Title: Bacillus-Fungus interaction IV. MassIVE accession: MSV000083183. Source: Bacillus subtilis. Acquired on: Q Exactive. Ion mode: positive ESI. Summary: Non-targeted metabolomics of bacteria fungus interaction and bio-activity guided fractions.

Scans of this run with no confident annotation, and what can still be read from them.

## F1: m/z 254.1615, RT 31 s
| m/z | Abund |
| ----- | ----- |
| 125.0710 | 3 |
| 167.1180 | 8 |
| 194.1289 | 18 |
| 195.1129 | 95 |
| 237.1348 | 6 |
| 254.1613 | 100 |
[M+H]+ of C11H19N5O2; a weak lead is Verpacamide A, NC(N)=NCCCC1NC(=O)C2CCCN2C1=O or something close to it. Class: Carboxylic acids and derivatives. Confidence 0.60.
Structure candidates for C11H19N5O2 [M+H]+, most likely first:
  0.60 Verpacamide A, NC(N)=NCCCC1NC(=O)C2CCCN2C1=O
  0.40 none of these
Assigned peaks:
  254.1613: C11H20N5O2+ precursor
  237.1348: C11H17N4O2+ (NH3 lost)
  195.1129: C10H15N2O2+ (CH5N3 lost)
  194.1289: C10H16N3O+ (CH4N2O lost)
  167.1180: C9H15N2O+ (C2H5N3O lost)

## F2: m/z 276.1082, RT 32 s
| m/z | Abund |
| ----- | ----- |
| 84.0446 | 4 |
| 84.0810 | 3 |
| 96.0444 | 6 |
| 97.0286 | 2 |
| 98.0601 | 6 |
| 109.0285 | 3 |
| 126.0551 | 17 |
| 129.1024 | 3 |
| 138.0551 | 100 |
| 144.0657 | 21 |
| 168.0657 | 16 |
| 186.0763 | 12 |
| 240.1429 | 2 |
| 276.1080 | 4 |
Likely N-Acetylmuramic Acid, CC(=O)NC1C(O)OC(CO)C(O)C1OC(C)C(=O)O (C11H19NO8, [M+H-H2O]+). Class: Organooxygen compounds. Confidence 0.77.
Structure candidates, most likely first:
  0.77 N-Acetylmuramic Acid, CC(=O)NC1C(O)OC(CO)C(O)C1OC(C)C(=O)O as [M+H-H2O]+
  0.13 CC(O)=NC1C2OCC(O2)C(O)C1OC(C)C(=O)O as [M+H]+
  0.10 none of these
Assigned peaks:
  276.1080: C11H18NO7+ precursor
  186.0763: C8H12NO4+ (C3H6O3 lost)
  168.0657: C8H10NO3+
  144.0657: C6H10NO3+
  138.0551: C7H8NO2+
  126.0551: C6H8NO2+
  98.0601: C5H8NO+
  96.0444: C5H6NO+

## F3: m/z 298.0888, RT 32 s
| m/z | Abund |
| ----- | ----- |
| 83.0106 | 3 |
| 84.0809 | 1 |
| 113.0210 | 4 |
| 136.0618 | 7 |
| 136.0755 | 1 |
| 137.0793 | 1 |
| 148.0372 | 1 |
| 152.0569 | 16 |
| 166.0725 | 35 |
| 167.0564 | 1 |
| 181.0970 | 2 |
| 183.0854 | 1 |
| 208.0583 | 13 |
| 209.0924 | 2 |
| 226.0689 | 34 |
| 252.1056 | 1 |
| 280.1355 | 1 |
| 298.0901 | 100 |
Likely formula C11H17NO7 ([M+Na]+, ion C11H17NNaO7+).

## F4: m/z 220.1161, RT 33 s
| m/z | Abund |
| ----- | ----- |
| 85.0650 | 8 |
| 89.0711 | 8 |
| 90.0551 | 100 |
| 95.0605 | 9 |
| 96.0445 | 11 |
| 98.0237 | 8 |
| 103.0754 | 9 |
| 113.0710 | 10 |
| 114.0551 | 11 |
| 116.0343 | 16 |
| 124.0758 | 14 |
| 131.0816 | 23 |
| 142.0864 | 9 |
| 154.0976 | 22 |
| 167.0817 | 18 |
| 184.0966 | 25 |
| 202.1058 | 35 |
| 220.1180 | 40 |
[M+H]+ of C9H17NO5; a weak lead is pantothenic acid, CC(C)(CO)C(O)C(=O)NCCC(=O)O or something close to it. Confidence 0.52.
Assigned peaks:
  220.1180: C9H18NO5+ precursor
  184.0966: C9H14NO3+ (2 H2O lost)
  142.0864: C7H12NO2+ (C2H6O3 lost)
  124.0758: C7H10NO+ (C2H8O4 lost)
  116.0343: C4H6NO3+
  114.0551: C5H8NO2+
  103.0754: C5H11O2+
  98.0237: C4H4NO2+
  96.0445: C5H6NO+
  90.0551: C3H8NO2+
  85.0650: C5H9O+

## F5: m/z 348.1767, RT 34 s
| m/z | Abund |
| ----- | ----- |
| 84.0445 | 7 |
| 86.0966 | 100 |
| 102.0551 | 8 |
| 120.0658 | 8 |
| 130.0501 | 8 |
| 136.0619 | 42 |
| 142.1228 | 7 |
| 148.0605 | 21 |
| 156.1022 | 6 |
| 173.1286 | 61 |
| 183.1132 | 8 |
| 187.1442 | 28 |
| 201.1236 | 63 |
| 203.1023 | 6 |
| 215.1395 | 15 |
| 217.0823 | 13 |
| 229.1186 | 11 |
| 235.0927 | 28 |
Likely formula C14H25N3O7 ([M+H]+, ion C14H26N3O7+). Class: Polypeptides. Confidence 0.97.
Structure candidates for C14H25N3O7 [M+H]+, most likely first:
  0.17 Leu-Ser-Glu, CC(C)CC(N)C(=O)NC(CO)C(=O)NC(CCC(=O)O)C(=O)O
  0.83 none of these
Assigned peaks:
  235.0927: C8H15N2O6+
  229.1186: C10H17N2O4+
  217.0823: C8H13N2O5+
  215.1395: C10H19N2O3+
  203.1023: C8H15N2O4+
  201.1236: C9H17N2O3+
  187.1442: C9H19N2O2+
  183.1132: C9H15N2O2+
  173.1286: C8H17N2O2+
  156.1022: C8H14NO2+
  148.0605: C5H10NO4+
  142.1228: C8H16NO+
  130.0501: C5H8NO3+
  120.0658: C4H10NO3+
  102.0551: C4H8NO2+
  86.0966: C5H12N+
  84.0445: C4H6NO+

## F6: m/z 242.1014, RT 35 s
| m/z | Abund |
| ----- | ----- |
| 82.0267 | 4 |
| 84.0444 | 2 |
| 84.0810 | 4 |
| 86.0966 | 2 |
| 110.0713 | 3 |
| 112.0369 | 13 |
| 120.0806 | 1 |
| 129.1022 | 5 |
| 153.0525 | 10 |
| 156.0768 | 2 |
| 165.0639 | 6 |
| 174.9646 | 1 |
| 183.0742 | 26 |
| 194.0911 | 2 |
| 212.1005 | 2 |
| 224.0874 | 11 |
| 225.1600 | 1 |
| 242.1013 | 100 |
Fragments with one fitting formula: 110.0713 C5H8N3+, 86.0966 C5H12N+, 84.0810 C5H10N+, 84.0444 C4H6NO+.

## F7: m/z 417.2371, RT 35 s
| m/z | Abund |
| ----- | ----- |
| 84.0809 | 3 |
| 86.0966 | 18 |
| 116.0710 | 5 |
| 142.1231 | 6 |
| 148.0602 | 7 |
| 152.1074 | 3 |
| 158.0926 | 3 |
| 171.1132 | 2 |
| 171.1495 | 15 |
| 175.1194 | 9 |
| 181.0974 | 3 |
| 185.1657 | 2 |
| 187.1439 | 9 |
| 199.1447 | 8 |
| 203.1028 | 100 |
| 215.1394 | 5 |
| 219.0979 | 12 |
Fragments with one fitting formula: 171.1495 C9H19N2O+, 142.1231 C8H16NO+, 116.0710 C5H10NO2+, 86.0966 C5H12N+. Commonly read as 86.0966 (leucine or isoleucine immonium), though other structures fit.

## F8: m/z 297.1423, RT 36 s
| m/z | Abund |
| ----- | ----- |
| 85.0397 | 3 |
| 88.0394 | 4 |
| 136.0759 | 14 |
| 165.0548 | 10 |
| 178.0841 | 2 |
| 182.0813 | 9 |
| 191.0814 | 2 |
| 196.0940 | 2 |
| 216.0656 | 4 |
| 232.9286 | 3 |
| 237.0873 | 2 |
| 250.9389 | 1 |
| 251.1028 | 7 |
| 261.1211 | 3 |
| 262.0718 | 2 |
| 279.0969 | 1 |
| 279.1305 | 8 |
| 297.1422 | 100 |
Tentative composition C12H22N2NaO5+. Another ion of the same compound would help confirm this. Confidence 0.61.
Assigned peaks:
  297.1422: C12H22N2NaO5+ precursor
  196.0940: C8H15NNaO3+
  191.0814: C10H11N2O2+
  182.0813: C9H12NO3+
  178.0841: C8H13NNaO2+
  165.0548: C9H9O3+
  136.0759: C8H10NO+
  88.0394: C3H6NO2+
  85.0397: C3H5N2O+

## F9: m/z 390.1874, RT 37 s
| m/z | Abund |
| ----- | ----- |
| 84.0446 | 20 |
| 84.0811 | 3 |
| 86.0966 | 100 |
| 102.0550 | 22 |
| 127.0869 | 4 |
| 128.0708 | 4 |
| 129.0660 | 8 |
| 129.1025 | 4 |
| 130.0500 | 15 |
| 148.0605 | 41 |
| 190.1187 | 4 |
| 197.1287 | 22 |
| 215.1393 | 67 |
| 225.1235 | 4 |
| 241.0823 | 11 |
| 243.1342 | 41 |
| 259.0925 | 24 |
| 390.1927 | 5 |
[M+H]+ of C16H27N3O8; a weak lead is Leu-Glu-Glu, CC(C)CC(N)C(=O)NC(CCC(=O)O)C(=O)NC(CCC(=O)O)C(=O)O or something close to it. Class: Polypeptides. Confidence 0.52.
Structure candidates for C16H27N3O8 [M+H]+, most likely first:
  0.40 Leu-Glu-Glu, CC(C)CC(N)C(=O)NC(CCC(=O)O)C(=O)NC(CCC(=O)O)C(=O)O
  0.06 Ile-Glu-Glu, CCC(C)C(N)C(=O)NC(CCC(=O)O)C(=O)NC(CCC(=O)O)C(=O)O
  0.54 none of these
Assigned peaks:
  259.0925: C10H15N2O6+
  243.1342: C11H19N2O4+
  241.0823: C10H13N2O5+
  215.1393: C10H19N2O3+
  197.1287: C10H17N2O2+
  148.0605: C5H10NO4+
  130.0500: C5H8NO3+
  129.1025: C6H13N2O+
  129.0660: C5H9N2O2+
  128.0708: C6H10NO2+
  102.0550: C4H8NO2+
  86.0966: C5H12N+
  84.0446: C4H6NO+

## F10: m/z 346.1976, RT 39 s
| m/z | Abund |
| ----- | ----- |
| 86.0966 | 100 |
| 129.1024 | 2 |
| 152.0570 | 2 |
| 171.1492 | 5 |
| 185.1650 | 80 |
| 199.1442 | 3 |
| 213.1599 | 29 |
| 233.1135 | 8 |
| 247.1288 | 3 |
Likely formula C15H27N3O6 ([M+H]+, ion C15H28N3O6+). Class: Polypeptides. Confidence 1.00.
Structure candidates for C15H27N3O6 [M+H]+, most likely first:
  0.30 Leu-Val-Asp, CC(C)CC(N)C(=O)NC(C(=O)NC(CC(=O)O)C(=O)O)C(C)C
  0.10 Ile-Val-Asp, CCC(C)C(N)C(=O)NC(C(=O)NC(CC(=O)O)C(=O)O)C(C)C
  0.60 none of these
Assigned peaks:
  233.1135: C9H17N2O5+
  213.1599: C11H21N2O2+
  185.1650: C10H21N2O+
  171.1492: C9H19N2O+
  86.0966: C5H12N+

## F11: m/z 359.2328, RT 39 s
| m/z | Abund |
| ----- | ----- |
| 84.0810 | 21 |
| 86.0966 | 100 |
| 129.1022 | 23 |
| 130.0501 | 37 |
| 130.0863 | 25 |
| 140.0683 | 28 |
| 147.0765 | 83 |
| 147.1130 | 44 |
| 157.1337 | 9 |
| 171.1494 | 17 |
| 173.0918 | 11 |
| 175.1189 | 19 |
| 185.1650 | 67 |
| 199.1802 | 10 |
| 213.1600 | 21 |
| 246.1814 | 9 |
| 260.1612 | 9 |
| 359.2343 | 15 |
Fragments with one fitting formula: 173.0918 C7H13N2O3+, 171.1494 C9H19N2O+, 157.1337 C8H17N2O+, 147.1130 C6H15N2O2+, 147.0765 C5H11N2O3+, 130.0863 C6H12NO2+, 130.0501 C5H8NO3+, 129.1022 C6H13N2O+, 86.0966 C5H12N+, 84.0810 C5H10N+. Commonly read as 86.0966 (leucine or isoleucine immonium), 84.0810 (lysine or pipecolate immonium), though other structures fit. Formula candidates: C21H31N2O3+, score 0.44.

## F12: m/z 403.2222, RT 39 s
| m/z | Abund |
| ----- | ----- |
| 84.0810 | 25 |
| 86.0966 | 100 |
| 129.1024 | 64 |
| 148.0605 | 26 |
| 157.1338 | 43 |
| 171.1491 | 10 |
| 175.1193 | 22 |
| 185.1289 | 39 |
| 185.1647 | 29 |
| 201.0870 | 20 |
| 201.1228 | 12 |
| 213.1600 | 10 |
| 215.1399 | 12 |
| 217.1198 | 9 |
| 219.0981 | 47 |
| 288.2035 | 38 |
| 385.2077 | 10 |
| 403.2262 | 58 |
Formula candidates: C22H31N2O5+, score 0.55. Top candidate: [M+H]+ of C22H30N2O5. If C22H31N2O5+: fragments: 219.0981 C8H15N2O5+, 215.1399 C10H19N2O3+, 213.1600 C11H21N2O2+, 201.1228 C9H17N2O3+, 201.0870 C8H13N2O4+, 185.1647 C10H21N2O+, 185.1289 C9H17N2O2+, 171.1491 C9H19N2O+, 157.1338 C8H17N2O+, 148.0605 C5H10NO4+, 129.1024 C6H13N2O+, 86.0966 C5H12N+, 84.0810 C5H10N+.

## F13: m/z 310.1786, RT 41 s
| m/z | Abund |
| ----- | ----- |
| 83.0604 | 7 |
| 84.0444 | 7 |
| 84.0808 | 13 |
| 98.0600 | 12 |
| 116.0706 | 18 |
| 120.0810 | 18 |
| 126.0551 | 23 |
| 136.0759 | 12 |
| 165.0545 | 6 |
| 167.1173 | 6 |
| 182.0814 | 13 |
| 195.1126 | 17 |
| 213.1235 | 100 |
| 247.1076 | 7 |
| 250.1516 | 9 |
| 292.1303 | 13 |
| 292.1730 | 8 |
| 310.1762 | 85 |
Fragments with one fitting formula: 136.0759 C8H10NO+, 126.0551 C6H8NO2+, 120.0810 C8H10N+, 116.0706 C5H10NO2+, 98.0600 C5H8NO+, 84.0808 C5H10N+, 84.0444 C4H6NO+, 83.0604 C4H7N2+. Commonly read as 120.0810 (phenylalanine immonium), though other structures fit.

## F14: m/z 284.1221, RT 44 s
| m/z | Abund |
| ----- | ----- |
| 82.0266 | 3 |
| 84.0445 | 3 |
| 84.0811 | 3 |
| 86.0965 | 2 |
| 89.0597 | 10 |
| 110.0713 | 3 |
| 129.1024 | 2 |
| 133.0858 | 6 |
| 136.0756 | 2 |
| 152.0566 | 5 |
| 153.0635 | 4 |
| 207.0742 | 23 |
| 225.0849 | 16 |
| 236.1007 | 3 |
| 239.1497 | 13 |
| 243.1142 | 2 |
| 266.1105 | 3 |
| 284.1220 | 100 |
Losses from the precursor: H2O to 266.1105. Fragments with one fitting formula: 129.1024 C6H13N2O+, 110.0713 C5H8N3+, 89.0597 C4H9O2+, 86.0965 C5H12N+, 84.0811 C5H10N+, 84.0445 C4H6NO+. Commonly read as 110.0713 (histidine immonium), 89.0597 (polyethylene glycol unit), though other structures fit.

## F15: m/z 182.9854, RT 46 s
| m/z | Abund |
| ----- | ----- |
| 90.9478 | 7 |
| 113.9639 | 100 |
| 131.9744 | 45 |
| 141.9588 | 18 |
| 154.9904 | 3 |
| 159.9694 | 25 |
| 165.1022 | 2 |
Reads as inorganic or metal-containing ion. Confidence 0.80.

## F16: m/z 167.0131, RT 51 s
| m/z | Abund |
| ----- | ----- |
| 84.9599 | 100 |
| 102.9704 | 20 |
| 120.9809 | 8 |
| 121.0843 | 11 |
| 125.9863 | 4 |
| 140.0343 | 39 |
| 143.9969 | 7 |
Likely calcium adduct ion: CaC5H7N2O2+. Confidence 0.86.

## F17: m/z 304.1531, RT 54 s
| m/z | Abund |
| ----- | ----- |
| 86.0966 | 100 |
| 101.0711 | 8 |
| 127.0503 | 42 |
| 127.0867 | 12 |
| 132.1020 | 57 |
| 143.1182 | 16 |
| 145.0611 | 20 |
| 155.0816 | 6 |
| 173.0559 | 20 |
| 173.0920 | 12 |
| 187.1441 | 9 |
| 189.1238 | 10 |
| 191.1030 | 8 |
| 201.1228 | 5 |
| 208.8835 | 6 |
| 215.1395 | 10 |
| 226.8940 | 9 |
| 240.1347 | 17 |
Fragments with one fitting formula: 155.0816 C7H11N2O2+, 143.1182 C7H15N2O+, 132.1020 C6H14NO2+, 127.0867 C6H11N2O+, 127.0503 C5H7N2O2+, 101.0711 C4H9N2O+, 86.0966 C5H12N+. Commonly read as 86.0966 (leucine or isoleucine immonium), though other structures fit.

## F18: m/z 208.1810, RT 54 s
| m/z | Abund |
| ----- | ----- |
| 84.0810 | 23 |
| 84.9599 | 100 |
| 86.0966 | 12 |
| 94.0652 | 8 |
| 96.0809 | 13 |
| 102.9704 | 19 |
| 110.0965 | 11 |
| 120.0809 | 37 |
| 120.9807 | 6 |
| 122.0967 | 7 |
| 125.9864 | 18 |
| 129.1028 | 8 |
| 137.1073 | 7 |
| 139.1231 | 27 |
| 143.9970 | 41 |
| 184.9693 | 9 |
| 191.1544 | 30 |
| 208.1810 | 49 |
Losses from the precursor: NH3 to 191.1544. Fragments with one fitting formula: 139.1231 C8H15N2+, 137.1073 C8H13N2+, 122.0967 C8H12N+, 120.0809 C8H10N+, 110.0965 C7H12N+, 96.0809 C6H10N+, 94.0652 C6H8N+, 86.0966 C5H12N+, 84.0810 C5H10N+. Commonly read as 120.0809 (phenylalanine immonium), 84.0810 (lysine or pipecolate immonium), though other structures fit.

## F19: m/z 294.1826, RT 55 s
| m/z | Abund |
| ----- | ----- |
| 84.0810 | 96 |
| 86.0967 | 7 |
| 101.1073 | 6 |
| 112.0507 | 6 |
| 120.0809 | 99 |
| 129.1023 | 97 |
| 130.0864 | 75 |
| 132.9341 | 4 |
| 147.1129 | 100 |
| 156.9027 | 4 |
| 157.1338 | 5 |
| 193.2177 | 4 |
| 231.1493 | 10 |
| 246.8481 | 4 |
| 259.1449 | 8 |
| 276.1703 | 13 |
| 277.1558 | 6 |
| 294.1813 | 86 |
[M+H]+ of C15H23N3O3; probably phenylalanyllysine, NCCCCC(NC(=O)C(N)Cc1ccccc1)C(=O)O or a near isomer. Class: Carboxylic acids and derivatives. Confidence 0.73.
Structure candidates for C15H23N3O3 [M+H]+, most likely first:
  0.73 phenylalanyllysine, NCCCCC(NC(=O)C(N)Cc1ccccc1)C(=O)O
  0.27 none of these
Assigned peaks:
  294.1813: C15H24N3O3+ precursor
  277.1558: C15H21N2O3+ (NH3 lost)
  276.1703: C15H22N3O2+ (H2O lost)
  259.1449: C15H19N2O2+ (H2O + NH3 lost)
  231.1493: C14H19N2O+ (CH5NO2 lost)
  157.1338: C8H17N2O+
  147.1129: C6H15N2O2+
  130.0864: C6H12NO2+
  129.1023: C6H13N2O+
  120.0809: C8H10N+
  112.0507: C4H6N3O+
  101.1073: C5H13N2+
  86.0967: C5H12N+
  84.0810: C5H10N+

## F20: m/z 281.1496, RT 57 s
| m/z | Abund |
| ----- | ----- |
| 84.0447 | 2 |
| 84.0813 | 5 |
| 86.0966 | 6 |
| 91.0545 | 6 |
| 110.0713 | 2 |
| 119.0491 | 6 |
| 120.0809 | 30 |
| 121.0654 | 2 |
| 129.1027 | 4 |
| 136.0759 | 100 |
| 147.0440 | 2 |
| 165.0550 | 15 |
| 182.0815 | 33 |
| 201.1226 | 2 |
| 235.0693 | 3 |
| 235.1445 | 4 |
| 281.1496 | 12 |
Likely formula C14H20N2O4 ([M+H]+, ion C14H21N2O4+). Class: Carboxylic acids and derivatives. Confidence 0.99.
Structure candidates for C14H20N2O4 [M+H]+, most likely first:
  0.13 Val-Tyr, CC(C)C(N)C(=O)NC(Cc1ccc(O)cc1)C(=O)O
  0.09 2-(5-aminopentanoylamino)-3-(4-hydroxyphenyl)propanoic acid, NCCCCC(=O)NC(Cc1ccc(O)cc1)C(=O)O
  0.06 Tyrosyl-Valine, CC(C)C(NC(=O)C(N)Cc1ccc(O)cc1)C(=O)O
  0.72 none of these
Assigned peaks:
  281.1496: C14H21N2O4+ precursor
  235.1445: C13H19N2O2+ (CH2O2 lost)
  182.0815: C9H12NO3+ (C5H9NO lost)
  165.0550: C9H9O3+
  136.0759: C8H10NO+
  129.1027: C6H13N2O+
  120.0809: C8H10N+
  119.0491: C8H7O+
  91.0545: C7H7+
  86.0966: C5H12N+
  84.0813: C5H10N+

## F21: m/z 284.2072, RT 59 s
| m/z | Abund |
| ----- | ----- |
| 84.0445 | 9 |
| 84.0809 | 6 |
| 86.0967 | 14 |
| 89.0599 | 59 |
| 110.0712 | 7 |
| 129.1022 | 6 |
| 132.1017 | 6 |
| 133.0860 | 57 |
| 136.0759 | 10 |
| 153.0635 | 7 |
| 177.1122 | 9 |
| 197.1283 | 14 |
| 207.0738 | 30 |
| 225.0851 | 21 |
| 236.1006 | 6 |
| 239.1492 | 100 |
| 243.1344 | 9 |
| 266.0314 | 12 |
Tentative composition C12H30NO6+. Confidence 0.66.
Assigned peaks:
  239.1492: C10H23O6+ (C2H7N lost)
  133.0860: C6H13O3+
  89.0599: C4H9O2+

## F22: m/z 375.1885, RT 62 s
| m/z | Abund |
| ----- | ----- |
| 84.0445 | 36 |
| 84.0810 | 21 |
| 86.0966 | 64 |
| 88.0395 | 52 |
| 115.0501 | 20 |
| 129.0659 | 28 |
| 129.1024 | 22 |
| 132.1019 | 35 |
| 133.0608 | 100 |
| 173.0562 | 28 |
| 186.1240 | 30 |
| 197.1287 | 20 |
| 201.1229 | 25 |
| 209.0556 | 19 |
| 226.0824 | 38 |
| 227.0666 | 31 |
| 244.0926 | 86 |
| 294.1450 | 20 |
[M+H]+ of C15H26N4O7; a weak lead is Asp-Gln-Ile, CCC(C)C(NC(=O)C(CCC(N)=O)NC(=O)C(N)CC(=O)O)C(=O)O or something close to it. Confidence 0.51.
Assigned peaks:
  294.1450: C14H20N3O4+ (CH7NO3 lost)
  244.0926: C9H14N3O5+
  227.0666: C9H11N2O5+
  226.0824: C9H12N3O4+
  201.1229: C9H17N2O3+
  197.1287: C10H17N2O2+
  186.1240: C8H16N3O2+
  173.0562: C6H9N2O4+
  133.0608: C4H9N2O3+
  132.1019: C6H14NO2+
  129.1024: C6H13N2O+
  129.0659: C5H9N2O2+
  115.0501: C4H7N2O2+
  88.0395: C3H6NO2+
  86.0966: C5H12N+
  84.0810: C5H10N+
  84.0445: C4H6NO+

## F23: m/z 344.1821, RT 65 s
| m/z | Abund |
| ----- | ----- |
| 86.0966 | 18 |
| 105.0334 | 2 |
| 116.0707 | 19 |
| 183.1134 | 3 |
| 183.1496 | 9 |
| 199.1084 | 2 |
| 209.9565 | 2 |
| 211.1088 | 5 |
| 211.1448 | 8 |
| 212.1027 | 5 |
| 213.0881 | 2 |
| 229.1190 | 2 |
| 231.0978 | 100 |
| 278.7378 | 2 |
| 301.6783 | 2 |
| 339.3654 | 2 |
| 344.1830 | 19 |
[M+H]+ of C15H25N3O6; a weak lead is Ile-Pro-Asp, CCC(C)C(N)C(=O)N1CCCC1C(=O)NC(CC(=O)O)C(=O)O or something close to it. Confidence 0.52.
Structure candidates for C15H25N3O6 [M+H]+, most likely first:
  0.16 Ile-Pro-Asp, CCC(C)C(N)C(=O)N1CCCC1C(=O)NC(CC(=O)O)C(=O)O
  0.14 Leu-Pro-Asp, CC(C)CC(N)C(=O)N1CCCC1C(=O)NC(CC(=O)O)C(=O)O
  0.70 none of these
Assigned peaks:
  344.1830: C15H26N3O6+ precursor
  231.0978: C9H15N2O5+
  212.1027: C9H14N3O3+
  211.1448: C11H19N2O2+
  211.1088: C10H15N2O3+
  183.1496: C10H19N2O+
  116.0707: C5H10NO2+
  86.0966: C5H12N+

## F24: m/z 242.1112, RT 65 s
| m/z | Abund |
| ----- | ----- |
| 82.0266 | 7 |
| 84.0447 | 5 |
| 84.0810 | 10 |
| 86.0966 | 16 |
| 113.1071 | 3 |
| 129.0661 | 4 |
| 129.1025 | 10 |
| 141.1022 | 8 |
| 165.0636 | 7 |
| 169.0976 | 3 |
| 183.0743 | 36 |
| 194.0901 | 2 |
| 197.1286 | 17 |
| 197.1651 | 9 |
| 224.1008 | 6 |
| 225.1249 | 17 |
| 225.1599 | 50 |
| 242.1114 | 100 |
Tentative composition C8H17N3NaO4+. Confidence 0.59.
Structure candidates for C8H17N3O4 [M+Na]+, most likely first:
  0.10 CC(N)C(=O)NC(CO)C(O)C(N)C=O
  0.90 none of these
Assigned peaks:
  242.1114: C8H17N3NaO4+ precursor
  224.1008: C8H15N3NaO3+ (H2O lost)
  194.0901: C7H13N3NaO2+ (CH4O2 lost)
  183.0743: C6H12N2NaO3+ (C2H5NO lost)
  169.0976: C8H13N2O2+ (H4NNaO2 lost)
  165.0636: C6H10N2NaO2+ (C2H7NO2 lost)
  141.1022: C7H13N2O+
  129.1025: C6H13N2O+
  129.0661: C5H9N2O2+
  113.1071: C6H13N2+
  86.0966: C5H12N+
  84.0810: C5H10N+
  84.0447: C4H6NO+
  82.0266: C2H5NNaO+

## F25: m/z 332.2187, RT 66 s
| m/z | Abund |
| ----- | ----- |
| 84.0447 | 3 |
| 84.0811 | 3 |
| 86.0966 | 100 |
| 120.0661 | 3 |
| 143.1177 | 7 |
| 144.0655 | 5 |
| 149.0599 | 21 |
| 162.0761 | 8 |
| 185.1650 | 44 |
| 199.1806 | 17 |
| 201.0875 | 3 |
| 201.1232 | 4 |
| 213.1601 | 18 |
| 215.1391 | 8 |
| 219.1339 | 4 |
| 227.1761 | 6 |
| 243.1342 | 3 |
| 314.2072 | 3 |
[M+H]+ of C15H29N3O5; a weak lead is Leu-Val-Thr, CC(C)CC(N)C(=O)NC(C(=O)NC(C(=O)O)C(C)O)C(C)C or something close to it. Class: Polypeptides. Confidence 0.50.
Structure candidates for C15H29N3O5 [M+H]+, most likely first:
  0.09 Leu-Val-Thr, CC(C)CC(N)C(=O)NC(C(=O)NC(C(=O)O)C(C)O)C(C)C
  0.05 Val-Leu-Thr, CC(C)CC(NC(=O)C(N)C(C)C)C(=O)NC(C(=O)O)C(C)O
  0.04 Ile-Val-Thr, CCC(C)C(N)C(=O)NC(C(=O)NC(C(=O)O)C(C)O)C(C)C
  0.82 none of these
Assigned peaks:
  227.1761: C12H23N2O2+
  215.1391: C10H19N2O3+
  213.1601: C11H21N2O2+
  199.1806: C11H23N2O+
  185.1650: C10H21N2O+
  162.0761: C6H12NO4+
  149.0599: C9H9O2+
  144.0655: C6H10NO3+
  143.1177: C7H15N2O+
  86.0966: C5H12N+
